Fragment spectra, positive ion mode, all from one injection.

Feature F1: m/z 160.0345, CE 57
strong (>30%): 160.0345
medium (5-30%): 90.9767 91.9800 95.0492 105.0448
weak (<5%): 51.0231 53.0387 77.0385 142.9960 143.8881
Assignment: Reads as inorganic or metal-containing ion. This scan alone may not settle the call. (p = 0.78). It comes off at 7.9 min.

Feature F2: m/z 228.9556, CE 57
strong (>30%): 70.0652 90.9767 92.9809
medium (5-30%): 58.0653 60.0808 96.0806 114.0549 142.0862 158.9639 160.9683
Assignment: Reads as inorganic or metal-containing ion. (p = 0.80). It comes off at 7.9 min.

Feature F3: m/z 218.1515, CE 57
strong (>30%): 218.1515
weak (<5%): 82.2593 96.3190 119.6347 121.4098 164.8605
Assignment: Composition C12H21NNaO+; not identified further. This ion alone may not settle the call. It comes off at 7.9 min.

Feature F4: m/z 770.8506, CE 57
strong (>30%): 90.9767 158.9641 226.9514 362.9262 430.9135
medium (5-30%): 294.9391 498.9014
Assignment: Probably not a sample metabolite as such: salt cluster ion, C8H15O23P2Na10+. (p = 0.74). It comes off at 7.9 min.

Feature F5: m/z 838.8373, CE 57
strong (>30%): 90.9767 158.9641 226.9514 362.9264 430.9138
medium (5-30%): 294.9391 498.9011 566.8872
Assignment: Probably not a sample metabolite as such: salt cluster ion, C12H8O20F6Na11+. (p = 0.72). It comes off at 7.9 min.

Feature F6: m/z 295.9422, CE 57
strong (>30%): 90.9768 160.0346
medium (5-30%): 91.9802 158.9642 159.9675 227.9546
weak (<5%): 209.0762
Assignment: Reads as inorganic or metal-containing ion. (p = 0.65). It comes off at 7.9 min.

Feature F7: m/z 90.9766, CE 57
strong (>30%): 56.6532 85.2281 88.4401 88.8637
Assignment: Reads as siloxane background ion. This scan alone may not settle the call. (p = 0.93). It comes off at 7.9 min.

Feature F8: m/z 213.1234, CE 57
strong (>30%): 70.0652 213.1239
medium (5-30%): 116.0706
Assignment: Tentatively Pro-Pro, O=C(O)C1CCCN1C(=O)C1CCCN1 or a related isomer (C10H16N2O3, [M+H]+). Likely class: Carboxylic acids and derivatives. (p = 0.68). It comes off at 7.9 min.
Assigned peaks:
- 213.1239 C10H17N2O3+ (precursor)
- 116.0706 C5H10NO2+ (loss of C5H7NO)
- 70.0652 C4H8N+
Structure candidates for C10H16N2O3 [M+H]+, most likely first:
- 0.68 Pro-Pro, O=C(O)C1CCCN1C(=O)C1CCCN1
- 0.32 none of these

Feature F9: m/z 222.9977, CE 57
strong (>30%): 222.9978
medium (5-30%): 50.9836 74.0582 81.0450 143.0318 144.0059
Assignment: Ion C4H9NaO7P+, likely [M+Na]+ of C4H9O7P; structure open. It comes off at 8.0 min.

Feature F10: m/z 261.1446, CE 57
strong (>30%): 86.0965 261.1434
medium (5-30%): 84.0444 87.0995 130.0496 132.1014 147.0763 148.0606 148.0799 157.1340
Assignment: Likely Leu-Glu, CC(C)CC(N)C(=O)NC(CCC(=O)O)C(=O)O or a close isomer (C11H20N2O5, [M+H]+). Likely class: Carboxylic acids and derivatives. (p = 0.83) The spectrum may be mixed. It comes off at 8.0 min.
Assigned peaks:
- 261.1434 C11H21N2O5+ (precursor)
- 157.1340 C8H17N2O+
- 148.0606 C5H10NO4+
- 147.0763 C5H11N2O3+
- 132.1014 C6H14NO2+
- 130.0496 C5H8NO3+
- 86.0965 C5H12N+
- 84.0444 C4H6NO+
Structure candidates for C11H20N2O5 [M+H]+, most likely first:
- 0.83 Leu-Glu, CC(C)CC(N)C(=O)NC(CCC(=O)O)C(=O)O
- 0.17 none of these

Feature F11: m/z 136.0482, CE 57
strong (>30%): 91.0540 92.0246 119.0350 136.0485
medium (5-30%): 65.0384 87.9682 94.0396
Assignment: Composition C4H7N3NaO+; not identified further. This ion alone may not settle the call. It comes off at 8.0 min.

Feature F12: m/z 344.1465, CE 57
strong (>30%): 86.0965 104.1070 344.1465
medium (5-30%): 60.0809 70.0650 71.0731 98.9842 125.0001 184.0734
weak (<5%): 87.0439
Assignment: Tentatively the lipid LPC 4:0;O (C12H26NO8P, [M+H]+). (p = 0.69). It comes off at 8.1 min.
Assigned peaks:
- 344.1465 C12H27NO8P+ (precursor)
- 184.0734 C5H15NO4P+
- 125.0001 C2H6O4P+
- 104.1070 C5H14NO+
- 98.9842 H4O4P+
- 87.0439 C4H7O2+
- 86.0965 C5H12N+
- 70.0650 C4H8N+
- 60.0809 C3H10N+

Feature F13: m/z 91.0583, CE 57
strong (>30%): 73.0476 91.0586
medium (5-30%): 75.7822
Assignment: Composition C3H8NO2+; not identified further. The selected precursor is its M+1 isotope peak. It comes off at 8.1 min.

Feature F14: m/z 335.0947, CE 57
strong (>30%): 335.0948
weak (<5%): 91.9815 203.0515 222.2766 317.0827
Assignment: Composition C11H20NaO10+; not identified further. This scan alone may not settle the call. It comes off at 8.1 min.

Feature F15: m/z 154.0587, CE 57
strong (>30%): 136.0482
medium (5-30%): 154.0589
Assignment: Ion C4H9N3NaO2+, likely [M+Na]+ of C4H9N3O2; structure open. Likely class: Carboxylic acids and derivatives. (p = 0.72). It comes off at 8.1 min.
Assigned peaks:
- 154.0589 C4H9N3NaO2+ (precursor)
- 136.0482 C4H7N3NaO+ (loss of H2O)
Structure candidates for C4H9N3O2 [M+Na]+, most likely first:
- 0.31 Creatine, CN(CC(=O)O)C(=N)N
- 0.69 none of these

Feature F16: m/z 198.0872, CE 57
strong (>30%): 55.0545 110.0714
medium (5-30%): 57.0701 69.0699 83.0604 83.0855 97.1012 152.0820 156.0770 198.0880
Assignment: [M+H]+ of C8H11N3O3, probably N-Acetylhistidine, CC(=O)NC(Cc1cnc[nH]1)C(=O)O. Likely class: Carboxylic acids and derivatives. (p = 0.84) The spectrum may be mixed. It comes off at 8.1 min.
Assigned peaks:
- 198.0880 C8H12N3O3+ (precursor)
- 156.0770 C6H10N3O2+ (loss of C2H2O)
- 152.0820 C7H10N3O+ (loss of CH2O2)
- 110.0714 C5H8N3+ histidine immonium
- 83.0855 C6H11+
- 83.0604 C4H7N2+ from *Cc1cnc[nH]1
- 69.0699 C5H9+
- 57.0701 C4H9+
- 55.0545 C4H7+
Structure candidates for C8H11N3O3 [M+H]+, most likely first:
- 0.84 N-Acetylhistidine, CC(=O)NC(Cc1cnc[nH]1)C(=O)O
- 0.16 none of these

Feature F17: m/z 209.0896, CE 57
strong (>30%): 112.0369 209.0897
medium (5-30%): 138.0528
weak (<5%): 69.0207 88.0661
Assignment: Ion C8H14N2NaO3+, likely [M+Na]+ of C8H14N2O3; structure open. (p = 0.75). It comes off at 8.1 min.
Assigned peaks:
- 209.0897 C8H14N2NaO3+ (precursor)
- 138.0528 C5H9NNaO2+ (loss of C3H5NO)
- 112.0369 C3H7NNaO2+ (loss of C5H7NO)
Structure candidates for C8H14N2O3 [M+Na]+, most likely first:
- 0.30 Alanyl-proline, CC(N)C(=O)N1CCCC1C(=O)O
- 0.70 none of these

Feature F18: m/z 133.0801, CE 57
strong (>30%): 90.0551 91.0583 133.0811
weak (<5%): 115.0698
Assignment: Composition C4H10N3O2+; not identified further. The selected precursor is its M+1 isotope peak. It comes off at 8.1 min.

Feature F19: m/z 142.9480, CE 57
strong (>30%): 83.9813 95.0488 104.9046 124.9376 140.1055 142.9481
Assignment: Reads as inorganic or metal-containing ion. (p = 0.65). It comes off at 8.1 min.

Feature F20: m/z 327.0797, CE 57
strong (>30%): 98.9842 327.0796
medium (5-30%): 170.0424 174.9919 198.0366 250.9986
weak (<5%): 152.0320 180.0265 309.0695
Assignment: Ion C11H16N2NaO8+, likely [M+Na]+ of C11H16N2O8; structure open. This scan alone may not settle the call. (p = 0.93). It comes off at 8.2 min.
Assigned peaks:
- 327.0796 C11H16N2NaO8+ (precursor)
- 309.0695 C11H14N2NaO7+ (loss of H2O)
- 198.0366 C6H9NNaO5+
- 180.0265 C6H7NNaO4+
- 170.0424 C5H9NNaO4+
- 152.0320 C5H7NNaO3+
Structure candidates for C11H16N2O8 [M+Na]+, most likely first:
- 0.09 spaglumic acid, CC(=O)NC(CC(=O)O)C(=O)NC(CCC(=O)O)C(=O)O
- 0.06 CC(=O)NC(CC(=O)NC(CCC(=O)O)C(=O)O)C(=O)O
- 0.04 O=CNC(CCC(=O)O)C(=O)NC(CCC(=O)O)C(=O)O (in silico)
- 0.81 none of these

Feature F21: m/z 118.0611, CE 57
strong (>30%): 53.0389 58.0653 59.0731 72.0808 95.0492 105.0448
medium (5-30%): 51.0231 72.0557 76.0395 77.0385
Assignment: Fragments with one fitting formula: 76.0395 C2H6NO2+, 72.0557 C2H6N3+, 53.0389 C4H5+, 51.0231 C4H3+. The spectrum may be mixed. It comes off at 8.2 min.

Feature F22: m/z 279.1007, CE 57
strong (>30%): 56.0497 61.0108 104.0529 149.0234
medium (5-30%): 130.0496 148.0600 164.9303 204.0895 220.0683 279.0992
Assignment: Tentatively Met-Glu, CSCCC(N)C(=O)NC(CCC(=O)O)C(=O)O or a related isomer (C10H18N2O5S, [M+H]+). Likely class: Carboxylic acids and derivatives. (p = 0.52). It comes off at 8.2 min.
Assigned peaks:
- 279.0992 C10H19N2O5S+ (precursor)
- 149.0234 C8H5O3+
- 148.0600 C5H10NO4+
- 130.0496 C5H8NO3+
- 104.0529 C4H10NS+
- 61.0108 C2H5S+
- 56.0497 C3H6N+
Structure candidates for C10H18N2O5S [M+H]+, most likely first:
- 0.52 Met-Glu, CSCCC(N)C(=O)NC(CCC(=O)O)C(=O)O
- 0.48 none of these

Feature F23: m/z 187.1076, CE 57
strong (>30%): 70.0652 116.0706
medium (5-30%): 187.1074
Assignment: Likely Alanyl-proline, CC(N)C(=O)N1CCCC1C(=O)O or a close isomer (C8H14N2O3, [M+H]+). Likely class: Carboxylic acids and derivatives. (p = 0.73). It comes off at 8.2 min.
Assigned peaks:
- 187.1074 C8H15N2O3+ (precursor)
- 116.0706 C5H10NO2+ (loss of C3H5NO)
- 70.0652 C4H8N+
Structure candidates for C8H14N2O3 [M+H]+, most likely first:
- 0.73 Alanyl-proline, CC(N)C(=O)N1CCCC1C(=O)O
- 0.27 none of these

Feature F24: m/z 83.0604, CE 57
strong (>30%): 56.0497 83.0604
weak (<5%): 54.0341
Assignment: Ion C4H7N2+, likely [M+H]+ of C4H6N2; structure open. (p = 0.95). It comes off at 8.2 min.
Assigned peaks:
- 83.0604 C4H7N2+ (precursor)
- 56.0497 C3H6N+ (loss of HCN)
- 54.0341 C3H4N+ (loss of CH3N)
Structure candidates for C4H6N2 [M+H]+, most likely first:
- 0.21 Fomepizole, Cc1cn[nH]c1
- 0.07 4-methylimidazole, Cc1cnc[nH]1
- 0.72 none of these

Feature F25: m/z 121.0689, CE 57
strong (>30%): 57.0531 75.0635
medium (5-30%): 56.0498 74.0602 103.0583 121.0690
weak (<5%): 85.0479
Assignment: Composition C4H10NO3+; not identified further. The selected precursor is its M+1 isotope peak. It comes off at 8.2 min.

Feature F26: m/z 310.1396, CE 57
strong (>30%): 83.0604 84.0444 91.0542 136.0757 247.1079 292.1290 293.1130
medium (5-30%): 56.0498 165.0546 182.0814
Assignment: Likely Gln-Tyr, NC(=O)CCC(N)C(=O)NC(Cc1ccc(O)cc1)C(=O)O or a close isomer (C14H19N3O5, [M+H]+). Likely class: Carboxylic acids and derivatives. (p = 0.70). It comes off at 8.3 min.
Assigned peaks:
- 293.1130 C14H17N2O5+ (loss of NH3)
- 292.1290 C14H18N3O4+ (loss of H2O)
- 247.1079 C13H15N2O3+ (loss of CH5NO2)
- 182.0814 C9H12NO3+
- 165.0546 C9H9O3+
- 136.0757 C8H10NO+
- 91.0542 C7H7+
- 84.0444 C4H6NO+
- 83.0604 C4H7N2+
- 56.0498 C3H6N+
Structure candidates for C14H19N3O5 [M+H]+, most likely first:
- 0.70 Gln-Tyr, NC(=O)CCC(N)C(=O)NC(Cc1ccc(O)cc1)C(=O)O
- 0.30 none of these

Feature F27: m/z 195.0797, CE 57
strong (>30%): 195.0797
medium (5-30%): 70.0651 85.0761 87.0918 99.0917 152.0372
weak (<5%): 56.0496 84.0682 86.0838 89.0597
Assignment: [M+H]+ of C6H14N2O3S, probably 2-piperazin-1-ylethanesulfonic acid, O=S(=O)(O)CCN1CCNCC1. (p = 0.74). It comes off at 8.3 min.
Assigned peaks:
- 195.0797 C6H15N2O3S+ (precursor)
- 152.0372 C4H10NO3S+ (loss of C2H5N)
- 99.0917 C5H11N2+ from *CN1CCNCC1
- 89.0597 C4H9O2+
- 87.0918 C4H11N2+ from *N1CCNCC1
- 85.0761 C4H9N2+ from *N1CCNCC1
- 70.0651 C4H8N+
- 56.0496 C3H6N+
Structure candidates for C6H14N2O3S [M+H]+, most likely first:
- 0.74 2-piperazin-1-ylethanesulfonic acid, O=S(=O)(O)CCN1CCNCC1
- 0.26 none of these

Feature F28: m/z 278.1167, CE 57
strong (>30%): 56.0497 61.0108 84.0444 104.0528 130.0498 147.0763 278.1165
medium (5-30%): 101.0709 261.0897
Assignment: Tentatively H-Met-Gln-OH, CSCCC(N)C(=O)NC(CCC(N)=O)C(=O)O or a related isomer (C10H19N3O4S, [M+H]+). (p = 0.65). It comes off at 8.3 min.
Assigned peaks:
- 278.1165 C10H20N3O4S+ (precursor)
- 261.0897 C10H17N2O4S+ (loss of NH3)
- 147.0763 C5H11N2O3+
- 130.0498 C5H8NO3+
- 104.0528 C4H10NS+
- 101.0709 C4H9N2O+
- 84.0444 C4H6NO+
- 61.0108 C2H5S+
- 56.0497 C3H6N+
Structure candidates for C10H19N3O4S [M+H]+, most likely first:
- 0.65 H-Met-Gln-OH, CSCCC(N)C(=O)NC(CCC(N)=O)C(=O)O
- 0.35 none of these

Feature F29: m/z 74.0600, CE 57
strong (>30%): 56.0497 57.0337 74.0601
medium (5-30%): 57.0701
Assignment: Ion C3H8NO+, likely [M+H]+ of C3H7NO; structure open. (p = 0.92). It comes off at 8.3 min.
Assigned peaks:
- 74.0601 C3H8NO+ (precursor)
- 57.0337 C3H5O+ (loss of NH3)
- 56.0497 C3H6N+ (loss of H2O)
Structure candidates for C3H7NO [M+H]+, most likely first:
- 0.32 Aminoacetone, CC(=O)CN
- 0.68 none of these

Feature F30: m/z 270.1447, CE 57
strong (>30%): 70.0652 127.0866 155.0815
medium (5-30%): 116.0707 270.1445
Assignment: Likely Gly-Pro-Pro, NCC(=O)N1CCCC1C(=O)N1CCCC1C(=O)O or a close isomer (C12H19N3O4, [M+H]+). Likely class: Polypeptides. (p = 0.81). It comes off at 8.3 min.
Assigned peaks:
- 270.1445 C12H20N3O4+ (precursor)
- 155.0815 C7H11N2O2+
- 127.0866 C6H11N2O+
- 116.0707 C5H10NO2+
- 70.0652 C4H8N+
Structure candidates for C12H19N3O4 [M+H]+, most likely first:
- 0.81 Gly-Pro-Pro, NCC(=O)N1CCCC1C(=O)N1CCCC1C(=O)O
- 0.19 none of these

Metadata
Organism or sample type: Homo sapiens
Mass spectrometer: Thermo Q Exactive HF hybrid Orbitrap
Time: 4 days
Strain: A549
Material: A549 cells
Treatment: mock infection (DMEM only)
Sample: genotype: Human
Data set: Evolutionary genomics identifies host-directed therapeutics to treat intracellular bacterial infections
